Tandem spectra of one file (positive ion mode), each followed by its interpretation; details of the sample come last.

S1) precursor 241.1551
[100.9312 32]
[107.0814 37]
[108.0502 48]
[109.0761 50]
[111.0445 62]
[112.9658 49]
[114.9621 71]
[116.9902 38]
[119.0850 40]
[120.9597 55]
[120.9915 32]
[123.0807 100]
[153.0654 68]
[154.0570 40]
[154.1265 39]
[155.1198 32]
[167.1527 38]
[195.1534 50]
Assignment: Ion formula probably C12H21N2O3+. A better scan would help confirm this. Much of the strong signal is not assigned to this ion. It comes off at 8.8 min.

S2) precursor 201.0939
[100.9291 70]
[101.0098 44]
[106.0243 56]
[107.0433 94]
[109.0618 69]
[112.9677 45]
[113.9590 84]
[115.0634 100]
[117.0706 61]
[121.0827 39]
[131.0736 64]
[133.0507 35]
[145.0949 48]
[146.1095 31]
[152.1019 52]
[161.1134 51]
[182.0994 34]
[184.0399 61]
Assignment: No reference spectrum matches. No confident formula. It comes off at 9.0 min.

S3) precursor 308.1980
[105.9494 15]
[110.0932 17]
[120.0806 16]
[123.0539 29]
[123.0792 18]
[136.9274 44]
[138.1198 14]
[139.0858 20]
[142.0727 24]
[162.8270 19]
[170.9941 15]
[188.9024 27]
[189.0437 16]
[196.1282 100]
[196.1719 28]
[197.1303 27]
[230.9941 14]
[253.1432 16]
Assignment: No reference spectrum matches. No confident formula. Low-mass fragments fit 120.0806 C8H10N+. It comes off at 9.2 min.

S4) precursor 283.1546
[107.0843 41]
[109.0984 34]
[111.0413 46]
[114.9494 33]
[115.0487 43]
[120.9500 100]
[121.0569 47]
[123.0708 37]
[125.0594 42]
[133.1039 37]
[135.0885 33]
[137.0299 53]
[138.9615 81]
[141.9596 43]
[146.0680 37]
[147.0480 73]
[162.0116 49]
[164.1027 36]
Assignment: Ion formula probably C15H23O5+. A better scan would help confirm this. Much of the strong signal is not assigned to this ion. It comes off at 9.2 min.

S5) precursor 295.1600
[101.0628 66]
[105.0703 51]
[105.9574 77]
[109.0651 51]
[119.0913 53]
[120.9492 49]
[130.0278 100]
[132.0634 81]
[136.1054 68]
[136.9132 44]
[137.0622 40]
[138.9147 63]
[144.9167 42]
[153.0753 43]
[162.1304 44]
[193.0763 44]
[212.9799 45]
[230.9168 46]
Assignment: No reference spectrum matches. No confident formula. It comes off at 8.9 min.

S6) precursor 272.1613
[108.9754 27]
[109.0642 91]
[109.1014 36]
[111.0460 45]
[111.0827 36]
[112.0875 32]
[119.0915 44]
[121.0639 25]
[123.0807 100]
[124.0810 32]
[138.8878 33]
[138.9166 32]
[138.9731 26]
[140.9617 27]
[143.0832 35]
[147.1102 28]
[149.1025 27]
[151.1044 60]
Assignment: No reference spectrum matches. No confident formula. Low-mass fragments fit 112.0875 C5H10N3+, 109.1014 C8H13+. It comes off at 9.0 min.

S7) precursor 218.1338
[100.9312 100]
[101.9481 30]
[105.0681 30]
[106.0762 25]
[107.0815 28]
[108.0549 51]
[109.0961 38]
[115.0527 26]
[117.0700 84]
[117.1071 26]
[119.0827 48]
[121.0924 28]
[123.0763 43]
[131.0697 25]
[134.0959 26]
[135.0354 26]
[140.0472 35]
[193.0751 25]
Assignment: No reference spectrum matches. No confident formula. It comes off at 9.1 min.

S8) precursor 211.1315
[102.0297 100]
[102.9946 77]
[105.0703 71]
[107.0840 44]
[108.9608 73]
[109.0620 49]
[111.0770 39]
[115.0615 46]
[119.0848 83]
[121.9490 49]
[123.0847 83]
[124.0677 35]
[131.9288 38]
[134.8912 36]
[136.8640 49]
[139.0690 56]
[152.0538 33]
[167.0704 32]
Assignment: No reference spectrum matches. No confident formula. Low-mass fragments fit 167.0704 C9H11O3+, 105.0703 C8H9+. It comes off at 9.2 min.

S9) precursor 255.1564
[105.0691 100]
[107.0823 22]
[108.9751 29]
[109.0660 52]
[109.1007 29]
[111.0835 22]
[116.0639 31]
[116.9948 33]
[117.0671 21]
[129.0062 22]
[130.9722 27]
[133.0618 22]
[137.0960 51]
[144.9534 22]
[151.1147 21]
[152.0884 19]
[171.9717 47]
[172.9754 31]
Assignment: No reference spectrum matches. No confident formula. It comes off at 8.8 min.

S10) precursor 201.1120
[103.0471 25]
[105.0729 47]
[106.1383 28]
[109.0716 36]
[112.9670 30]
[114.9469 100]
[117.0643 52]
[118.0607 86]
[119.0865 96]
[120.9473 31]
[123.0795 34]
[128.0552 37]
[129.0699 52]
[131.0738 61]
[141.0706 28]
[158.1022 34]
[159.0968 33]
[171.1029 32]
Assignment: Ion formula probably C10H17O4+. A better scan would help confirm this. Much of the strong signal is not assigned to this ion. It comes off at 9.1 min.

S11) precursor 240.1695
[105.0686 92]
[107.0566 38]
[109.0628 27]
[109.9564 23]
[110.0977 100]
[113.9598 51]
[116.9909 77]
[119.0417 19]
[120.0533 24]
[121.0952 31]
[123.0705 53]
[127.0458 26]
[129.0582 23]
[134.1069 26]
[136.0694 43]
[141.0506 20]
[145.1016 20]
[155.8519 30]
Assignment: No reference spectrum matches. No confident formula. It comes off at 9.2 min.

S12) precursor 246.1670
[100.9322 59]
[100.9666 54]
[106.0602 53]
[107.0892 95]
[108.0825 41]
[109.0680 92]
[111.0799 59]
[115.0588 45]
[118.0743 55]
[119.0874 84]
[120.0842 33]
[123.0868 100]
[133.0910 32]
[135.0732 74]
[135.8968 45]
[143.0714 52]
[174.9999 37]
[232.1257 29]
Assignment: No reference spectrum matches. No confident formula. It comes off at 9.1 min.

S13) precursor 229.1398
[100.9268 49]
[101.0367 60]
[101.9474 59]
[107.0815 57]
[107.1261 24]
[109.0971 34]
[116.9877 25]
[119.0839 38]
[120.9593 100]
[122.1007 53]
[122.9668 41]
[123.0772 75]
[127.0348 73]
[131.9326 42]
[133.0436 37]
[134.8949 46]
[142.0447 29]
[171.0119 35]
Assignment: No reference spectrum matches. No confident formula. Low-mass fragments fit 107.0815 C3H11N2O2+. It comes off at 9.0 min.

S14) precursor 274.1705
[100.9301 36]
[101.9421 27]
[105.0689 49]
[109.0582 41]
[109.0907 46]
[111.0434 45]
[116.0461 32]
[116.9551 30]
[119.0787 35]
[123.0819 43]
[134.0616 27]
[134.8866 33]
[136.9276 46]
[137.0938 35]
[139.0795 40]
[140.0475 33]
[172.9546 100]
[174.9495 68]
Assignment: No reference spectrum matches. No confident formula. It comes off at 8.8 min.

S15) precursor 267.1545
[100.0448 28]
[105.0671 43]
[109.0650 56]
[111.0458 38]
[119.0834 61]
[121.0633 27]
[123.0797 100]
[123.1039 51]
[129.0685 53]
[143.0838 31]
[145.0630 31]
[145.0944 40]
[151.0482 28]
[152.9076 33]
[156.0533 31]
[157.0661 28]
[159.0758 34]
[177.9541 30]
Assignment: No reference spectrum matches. No confident formula. Low-mass fragments fit 109.0650 C7H9O+. It comes off at 9.0 min.

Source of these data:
Listed for the study as a whole: rat, mouse
Acquired on: 6530 QTOF/MS
Preparation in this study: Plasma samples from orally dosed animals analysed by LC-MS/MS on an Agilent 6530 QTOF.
Material: plasma
Time: 2 h
Title: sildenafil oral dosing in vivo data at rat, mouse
Keywords: sildenafil, in vivo, oral dosing, rat, mouse
Accession: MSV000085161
